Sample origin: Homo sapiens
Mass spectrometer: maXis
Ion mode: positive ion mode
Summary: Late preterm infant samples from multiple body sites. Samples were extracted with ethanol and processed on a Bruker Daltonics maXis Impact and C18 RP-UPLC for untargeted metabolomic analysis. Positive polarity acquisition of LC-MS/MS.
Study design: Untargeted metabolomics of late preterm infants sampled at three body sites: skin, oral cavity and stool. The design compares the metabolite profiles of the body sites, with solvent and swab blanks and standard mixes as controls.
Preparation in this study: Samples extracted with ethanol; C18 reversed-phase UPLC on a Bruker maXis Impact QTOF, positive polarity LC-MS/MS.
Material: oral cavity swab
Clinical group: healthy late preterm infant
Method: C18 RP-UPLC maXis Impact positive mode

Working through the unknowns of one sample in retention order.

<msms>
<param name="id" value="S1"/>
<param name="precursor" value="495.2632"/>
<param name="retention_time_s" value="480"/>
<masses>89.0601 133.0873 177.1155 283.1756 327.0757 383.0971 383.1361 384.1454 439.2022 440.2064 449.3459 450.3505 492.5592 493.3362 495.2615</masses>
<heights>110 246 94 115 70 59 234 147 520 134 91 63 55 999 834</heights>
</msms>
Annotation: Ion formula C30H40O4P+; adduct and structure open.

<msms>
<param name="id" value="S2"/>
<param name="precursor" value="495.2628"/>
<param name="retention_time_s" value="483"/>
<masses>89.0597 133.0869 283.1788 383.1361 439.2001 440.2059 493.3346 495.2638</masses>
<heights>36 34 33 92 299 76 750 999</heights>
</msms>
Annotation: Best ion formula, uncertain: C30H40O4P+. A better scan would help confirm this.

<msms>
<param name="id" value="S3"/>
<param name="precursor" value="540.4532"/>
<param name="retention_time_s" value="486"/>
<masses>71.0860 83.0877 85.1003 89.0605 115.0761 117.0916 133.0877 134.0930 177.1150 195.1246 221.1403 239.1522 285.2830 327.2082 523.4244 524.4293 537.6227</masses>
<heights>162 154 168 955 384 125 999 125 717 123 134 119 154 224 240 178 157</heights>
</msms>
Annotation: Ion formula C28H62NO8+; adduct and structure open. A better scan would help confirm this. (p = 0.94).
Peaks: m/z 523.4244 C28H59O8+ loss of NH3; m/z 195.1246 C8H19O5+; m/z 117.0916 C6H13O2+; m/z 115.0761 C6H11O2+; m/z 85.1003 C6H13+; m/z 71.0860 C5H11+

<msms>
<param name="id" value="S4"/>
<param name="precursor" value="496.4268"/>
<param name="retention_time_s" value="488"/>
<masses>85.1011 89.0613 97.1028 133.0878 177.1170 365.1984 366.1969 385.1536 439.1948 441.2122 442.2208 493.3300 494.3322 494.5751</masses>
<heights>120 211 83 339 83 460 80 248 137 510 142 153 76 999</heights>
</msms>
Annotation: Best ion formula, uncertain: C26H58NO7+. A better scan would help confirm this. Some main peaks are unassigned, so the spectrum may be mixed.

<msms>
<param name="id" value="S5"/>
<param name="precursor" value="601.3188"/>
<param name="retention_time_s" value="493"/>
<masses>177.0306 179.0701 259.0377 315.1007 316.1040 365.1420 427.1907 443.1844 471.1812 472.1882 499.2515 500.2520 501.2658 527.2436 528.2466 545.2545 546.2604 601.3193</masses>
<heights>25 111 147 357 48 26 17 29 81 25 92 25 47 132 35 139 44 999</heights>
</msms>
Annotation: Best ion formula, uncertain: C28H51NaO10P+. A better scan would help confirm this. (p = 0.81).
Peaks: m/z 601.3193 C28H51NaO10P+ (precursor); m/z 545.2545 C24H43NaO10P+ loss of C4H8; m/z 527.2436 C24H41NaO9P+ loss of C4H10O; m/z 471.1812 C20H33NaO9P+

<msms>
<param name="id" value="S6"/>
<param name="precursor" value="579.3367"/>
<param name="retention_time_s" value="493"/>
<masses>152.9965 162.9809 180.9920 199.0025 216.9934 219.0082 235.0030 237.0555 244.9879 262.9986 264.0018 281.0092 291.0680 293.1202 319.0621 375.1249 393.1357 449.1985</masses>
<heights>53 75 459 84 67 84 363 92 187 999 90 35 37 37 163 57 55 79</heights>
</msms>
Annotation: Best ion formula, uncertain: C28H52O10P+. A better scan would help confirm this.

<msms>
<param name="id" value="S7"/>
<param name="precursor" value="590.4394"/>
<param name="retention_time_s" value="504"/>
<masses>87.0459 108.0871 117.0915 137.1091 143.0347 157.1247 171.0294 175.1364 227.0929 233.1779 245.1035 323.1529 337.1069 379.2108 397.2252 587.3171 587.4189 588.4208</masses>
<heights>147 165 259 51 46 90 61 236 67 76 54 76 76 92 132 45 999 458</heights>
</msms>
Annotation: Low-mass fragments fit 137.1091 C8H13N2+, 87.0459 C4H7O2+.

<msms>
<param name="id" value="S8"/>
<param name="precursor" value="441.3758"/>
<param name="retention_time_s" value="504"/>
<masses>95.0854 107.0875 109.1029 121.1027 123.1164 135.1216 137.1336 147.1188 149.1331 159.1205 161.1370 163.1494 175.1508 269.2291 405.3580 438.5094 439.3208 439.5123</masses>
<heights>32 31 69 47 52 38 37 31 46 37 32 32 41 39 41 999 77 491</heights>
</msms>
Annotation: Ion formula C30H49O2+; adduct and structure open. A better scan would help confirm this. Some main peaks are unassigned, so the spectrum may be mixed.

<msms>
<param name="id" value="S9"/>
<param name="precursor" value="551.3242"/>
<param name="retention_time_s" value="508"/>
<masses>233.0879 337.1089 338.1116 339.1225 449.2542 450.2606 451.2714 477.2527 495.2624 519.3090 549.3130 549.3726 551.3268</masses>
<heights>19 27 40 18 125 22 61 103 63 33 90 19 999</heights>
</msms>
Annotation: Best ion formula, uncertain: C33H44FN2O4+. A better scan would help confirm this. (p = 0.73).
Candidates for C33H43FN2O4 [M+H]+, with the chance of each: Cc1nc2c(cc(C3CCC(C)(C)CC3)n2C)c(-c2cc(F)c3c(c2C)CCCO3)c1C(OC(C)(C)C)C(=O)O, p=0.27; none of these, p=0.73
Peaks: m/z 551.3268 C33H44FN2O4+ (precursor); m/z 495.2624 C29H36FN2O4+ loss of C4H8; m/z 477.2527 C29H34FN2O3+ loss of C4H10O; m/z 449.2542 C29H34FO3+

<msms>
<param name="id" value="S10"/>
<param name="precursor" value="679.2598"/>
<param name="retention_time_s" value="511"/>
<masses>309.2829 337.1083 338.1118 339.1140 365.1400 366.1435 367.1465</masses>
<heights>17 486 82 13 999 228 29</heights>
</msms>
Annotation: Candidate ion formulas, none certain: C33H43O15+, score 0.46; C31H44NaO15+, score 0.09.

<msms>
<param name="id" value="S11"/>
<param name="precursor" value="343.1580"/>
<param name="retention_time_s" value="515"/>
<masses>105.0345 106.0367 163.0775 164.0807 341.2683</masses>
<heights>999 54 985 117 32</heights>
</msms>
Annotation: Tentatively Di(propylene glycol) dibenzoate, CC(COCC(C)OC(=O)c1ccccc1)OC(=O)c1ccccc1 (C20H22O5, [M+H]+). Likely class: Benzene and substituted derivatives. (p = 0.61).
Candidates for C20H22O5 [M+H]+, with the chance of each: Di(propylene glycol) dibenzoate, CC(COCC(C)OC(=O)c1ccccc1)OC(=O)c1ccccc1, p=0.61; 2-(2-benzoyloxypropoxy)propyl benzoate, CC(COC(=O)c1ccccc1)OCC(C)OC(=O)c1ccccc1, p=0.11; 3-(3-benzoyloxypropoxy)propyl benzoate, O=C(OCCCOCCCOC(=O)c1ccccc1)c1ccccc1, p=0.10; 2-(1-benzoyloxypropan-2-yloxy)propyl benzoate, CC(COC(=O)c1ccccc1)OC(C)COC(=O)c1ccccc1, p=0.09; none of these, p=0.09
Peaks: m/z 163.0775 C10H11O2+; m/z 105.0345 C7H5O+

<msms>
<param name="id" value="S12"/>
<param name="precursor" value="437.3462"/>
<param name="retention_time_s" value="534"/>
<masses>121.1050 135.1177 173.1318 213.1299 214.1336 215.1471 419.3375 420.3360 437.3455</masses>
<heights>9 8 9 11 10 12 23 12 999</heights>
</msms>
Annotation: Best ion formula, uncertain: C30H45O2+. A better scan would help confirm this. (p = 0.88).
Peaks: m/z 437.3455 C30H45O2+ (precursor); m/z 213.1299 C15H17O+; m/z 173.1318 C13H17+; m/z 135.1177 C10H15+

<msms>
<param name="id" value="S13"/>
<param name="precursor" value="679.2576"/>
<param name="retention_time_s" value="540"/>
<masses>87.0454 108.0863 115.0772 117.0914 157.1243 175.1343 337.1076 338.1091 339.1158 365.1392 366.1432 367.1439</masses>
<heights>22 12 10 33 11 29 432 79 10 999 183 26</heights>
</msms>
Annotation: Candidate ion formulas, none certain: C31H44NaO15+, score 0.14; C28H43N2O17+, score 0.10.

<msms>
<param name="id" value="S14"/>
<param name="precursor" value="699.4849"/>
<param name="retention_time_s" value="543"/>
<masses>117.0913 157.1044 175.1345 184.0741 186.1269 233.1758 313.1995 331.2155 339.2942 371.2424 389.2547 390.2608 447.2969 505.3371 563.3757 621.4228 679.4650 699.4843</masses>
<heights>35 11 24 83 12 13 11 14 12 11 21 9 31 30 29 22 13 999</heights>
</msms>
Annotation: Best ion formula, uncertain: C38H69NO8P+. The selected precursor is its M+1 isotope peak. (p = 0.51)

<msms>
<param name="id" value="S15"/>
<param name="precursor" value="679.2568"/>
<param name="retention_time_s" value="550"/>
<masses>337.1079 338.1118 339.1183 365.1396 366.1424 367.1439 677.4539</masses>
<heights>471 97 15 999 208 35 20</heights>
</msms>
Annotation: Candidate ion formulas, none certain: C31H44NaO15+, score 0.09.

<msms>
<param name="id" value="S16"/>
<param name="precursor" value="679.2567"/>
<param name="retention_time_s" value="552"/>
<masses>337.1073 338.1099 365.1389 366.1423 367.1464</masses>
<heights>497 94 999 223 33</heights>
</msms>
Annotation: Candidate ion formulas, none certain: C33H43O15+, score 0.16; C28H43N2O17+, score 0.08.

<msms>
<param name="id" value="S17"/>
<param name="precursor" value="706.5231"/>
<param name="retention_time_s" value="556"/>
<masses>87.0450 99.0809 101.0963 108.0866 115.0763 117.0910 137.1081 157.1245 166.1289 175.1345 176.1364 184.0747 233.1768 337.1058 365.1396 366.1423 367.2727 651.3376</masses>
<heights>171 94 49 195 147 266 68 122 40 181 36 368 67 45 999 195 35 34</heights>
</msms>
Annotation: Low-mass fragments fit 157.1245 C9H17O2+, 137.1081 C8H13N2+, 87.0450 C4H7O2+.

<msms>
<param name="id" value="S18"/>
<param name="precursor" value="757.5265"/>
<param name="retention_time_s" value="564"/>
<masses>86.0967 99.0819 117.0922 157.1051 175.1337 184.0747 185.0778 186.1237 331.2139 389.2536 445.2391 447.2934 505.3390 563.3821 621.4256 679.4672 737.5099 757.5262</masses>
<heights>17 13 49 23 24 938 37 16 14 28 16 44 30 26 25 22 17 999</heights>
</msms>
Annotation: Best ion formula, uncertain: C42H75N2NaO6P+. Another ion of the same compound would help confirm this. (p = 0.86).
Peaks: m/z 757.5262 C42H75N2NaO6P+ (precursor); m/z 447.2934 C20H45N2NaO5P+; m/z 117.0922 C6H13O2+

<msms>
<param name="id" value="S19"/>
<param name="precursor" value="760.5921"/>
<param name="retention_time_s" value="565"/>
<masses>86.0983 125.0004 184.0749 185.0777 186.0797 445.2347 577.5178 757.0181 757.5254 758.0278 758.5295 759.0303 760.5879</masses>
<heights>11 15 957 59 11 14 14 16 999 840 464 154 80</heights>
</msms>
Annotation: Best ion formula, uncertain: C42H83NO8P+. Some main peaks are unassigned, so the spectrum may be mixed.

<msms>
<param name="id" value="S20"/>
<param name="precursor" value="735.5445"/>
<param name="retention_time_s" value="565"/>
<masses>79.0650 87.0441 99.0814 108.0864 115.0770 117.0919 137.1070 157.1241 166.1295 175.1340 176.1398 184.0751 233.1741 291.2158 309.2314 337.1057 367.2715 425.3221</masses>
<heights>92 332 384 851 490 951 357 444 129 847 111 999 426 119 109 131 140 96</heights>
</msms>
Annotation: Best ion formula, uncertain: C42H76N2O6P+. A better scan would help confirm this. (p = 0.87).
Peaks: m/z 175.1340 C9H19O3+; m/z 157.1241 C9H17O2+; m/z 137.1070 C8H13N2+; m/z 117.0919 C6H13O2+; m/z 115.0770 C6H11O2+; m/z 99.0814 C6H11O+; m/z 87.0441 C4H7O2+

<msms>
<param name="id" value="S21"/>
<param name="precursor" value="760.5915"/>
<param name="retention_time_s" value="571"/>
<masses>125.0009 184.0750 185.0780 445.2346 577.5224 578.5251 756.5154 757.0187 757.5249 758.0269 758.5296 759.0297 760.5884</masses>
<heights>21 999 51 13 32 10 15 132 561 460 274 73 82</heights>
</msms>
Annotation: Best ion formula, uncertain: C42H83NO8P+. Some main peaks are unassigned, so the spectrum may be mixed.

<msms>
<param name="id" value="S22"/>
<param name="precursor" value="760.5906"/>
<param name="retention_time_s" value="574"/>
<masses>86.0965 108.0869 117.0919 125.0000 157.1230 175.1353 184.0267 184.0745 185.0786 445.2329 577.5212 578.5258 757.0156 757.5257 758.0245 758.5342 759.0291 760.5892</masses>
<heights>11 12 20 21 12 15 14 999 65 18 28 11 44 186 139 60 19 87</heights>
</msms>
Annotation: Best ion formula, uncertain: C42H83NO8P+. (p = 0.50)

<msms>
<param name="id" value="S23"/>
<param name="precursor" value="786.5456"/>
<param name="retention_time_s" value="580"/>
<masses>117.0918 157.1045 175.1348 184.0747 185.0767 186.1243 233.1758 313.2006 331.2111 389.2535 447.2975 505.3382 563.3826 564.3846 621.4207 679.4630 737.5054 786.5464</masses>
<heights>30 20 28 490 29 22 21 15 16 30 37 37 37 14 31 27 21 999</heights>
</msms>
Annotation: Best ion formula, uncertain: C44H78NNaO7P+. Another ion of the same compound would help confirm this. (p = 0.65).
Peaks: m/z 786.5464 C44H78NNaO7P+ (precursor); m/z 447.2975 C25H45NaO3P+; m/z 233.1758 C12H25O4+; m/z 186.1243 C11H17NNa+; m/z 175.1348 C9H19O3+; m/z 117.0918 C6H13O2+

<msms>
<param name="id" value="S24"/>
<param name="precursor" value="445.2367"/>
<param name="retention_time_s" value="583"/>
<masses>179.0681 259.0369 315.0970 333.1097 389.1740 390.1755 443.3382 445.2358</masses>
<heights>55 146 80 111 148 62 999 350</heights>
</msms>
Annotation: Best ion formula, uncertain: C20H39NaO7P+. A better scan would help confirm this.

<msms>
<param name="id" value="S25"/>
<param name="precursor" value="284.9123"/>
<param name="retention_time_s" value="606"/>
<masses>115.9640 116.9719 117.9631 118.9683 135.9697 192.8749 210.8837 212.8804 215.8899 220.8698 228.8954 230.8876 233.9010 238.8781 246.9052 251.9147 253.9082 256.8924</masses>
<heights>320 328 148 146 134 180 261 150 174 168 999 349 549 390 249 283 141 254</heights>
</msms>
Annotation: Likely inorganic or metal-containing ion. (p = 0.80)
